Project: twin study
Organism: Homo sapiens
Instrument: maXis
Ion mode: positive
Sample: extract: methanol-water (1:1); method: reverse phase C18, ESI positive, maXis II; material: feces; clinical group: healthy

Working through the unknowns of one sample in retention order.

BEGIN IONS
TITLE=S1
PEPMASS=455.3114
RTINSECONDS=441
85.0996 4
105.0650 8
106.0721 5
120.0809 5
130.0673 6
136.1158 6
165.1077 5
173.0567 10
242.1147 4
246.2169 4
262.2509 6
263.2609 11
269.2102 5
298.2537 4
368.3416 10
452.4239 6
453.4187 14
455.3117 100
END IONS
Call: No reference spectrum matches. Formula: undetermined. Small ions: 120.0809 C8H10N+, 105.0650 C3H9N2O2+. Commonly read as 120.0809 (phenylalanine immonium), though other structures fit.

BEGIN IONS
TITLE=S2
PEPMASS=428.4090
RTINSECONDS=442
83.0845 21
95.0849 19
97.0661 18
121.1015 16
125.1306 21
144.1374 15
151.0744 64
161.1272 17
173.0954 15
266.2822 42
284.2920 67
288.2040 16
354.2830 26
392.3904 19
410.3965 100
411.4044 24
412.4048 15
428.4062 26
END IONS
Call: Probably Cer 26:0;O2, C26H53NO3, as [M+H]+.

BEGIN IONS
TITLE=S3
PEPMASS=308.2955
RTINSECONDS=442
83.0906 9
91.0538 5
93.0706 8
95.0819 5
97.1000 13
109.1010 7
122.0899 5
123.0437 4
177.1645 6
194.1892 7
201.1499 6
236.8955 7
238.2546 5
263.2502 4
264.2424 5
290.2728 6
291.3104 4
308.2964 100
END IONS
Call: Ion formula probably C20H38NO+.

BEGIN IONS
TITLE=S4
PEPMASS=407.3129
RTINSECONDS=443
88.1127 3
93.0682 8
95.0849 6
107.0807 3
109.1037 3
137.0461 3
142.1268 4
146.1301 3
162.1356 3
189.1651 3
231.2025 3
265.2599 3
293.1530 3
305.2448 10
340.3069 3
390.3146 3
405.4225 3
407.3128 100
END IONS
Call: The ion is C23H44NaO4+. Another ion of the same compound would help confirm this.

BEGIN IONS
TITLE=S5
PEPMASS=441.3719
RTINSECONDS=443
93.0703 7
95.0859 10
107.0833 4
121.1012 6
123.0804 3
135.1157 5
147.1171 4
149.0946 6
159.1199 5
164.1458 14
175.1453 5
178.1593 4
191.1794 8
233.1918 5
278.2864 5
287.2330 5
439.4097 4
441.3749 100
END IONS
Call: The ion is C30H49O2+.

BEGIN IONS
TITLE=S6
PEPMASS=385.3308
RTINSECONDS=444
81.0696 16 C6H9+
83.0844 20 C6H11+
85.1028 9
95.0851 11 C7H11+
97.1024 16
103.0747 29 C5H11O2+
109.1018 9 C8H13+
121.0991 20
135.1164 14 C10H15+
139.1155 9
146.1176 8
149.1300 9
153.1281 14 C10H17O+
247.2449 18
265.2507 100 C18H33O+ (C5H12O3 lost)
266.2574 18
283.2654 22
349.3095 12 C23H41O2+ (2 H2O lost)
END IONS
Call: Probably MG 20:1, C23H44O4, as [M+H]+. Estimated probability 0.74.

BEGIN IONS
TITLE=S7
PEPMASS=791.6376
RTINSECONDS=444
112.0920 5
137.0424 3
175.1139 4
184.0776 5
198.1477 4
214.9071 3
217.1233 3
360.3353 3
407.3129 100
408.3139 12
408.3498 3
411.2028 5
414.3065 4
422.3794 15
423.3781 5 C25H52NaO3+
788.5929 4
789.5208 4
789.6372 4
END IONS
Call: Tentatively the lipid MG 20:1 (C23H44O4, [2M+Na]+). Another ion of the same compound would help confirm this. Estimated probability 0.54.

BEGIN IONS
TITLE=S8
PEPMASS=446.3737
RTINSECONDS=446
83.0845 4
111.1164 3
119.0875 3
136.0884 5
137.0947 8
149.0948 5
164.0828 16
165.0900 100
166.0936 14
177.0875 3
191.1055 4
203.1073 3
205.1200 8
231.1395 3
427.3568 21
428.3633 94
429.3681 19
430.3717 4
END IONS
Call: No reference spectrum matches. Candidate ion formulas, none certain: C27H48N3O2+ 0.90; C25H53NO3P+ 0.09. Top candidate: [M+H]+ of C27H47N3O2. Assuming C27H48N3O2+: main product ions: 428.3633 C27H46N3O+, 191.1055 C12H15O2+, 165.0900 C10H13O2+, 149.0948 C10H13O+, 83.0845 C6H11+. Losses from the precursor: H2O to 428.3633.
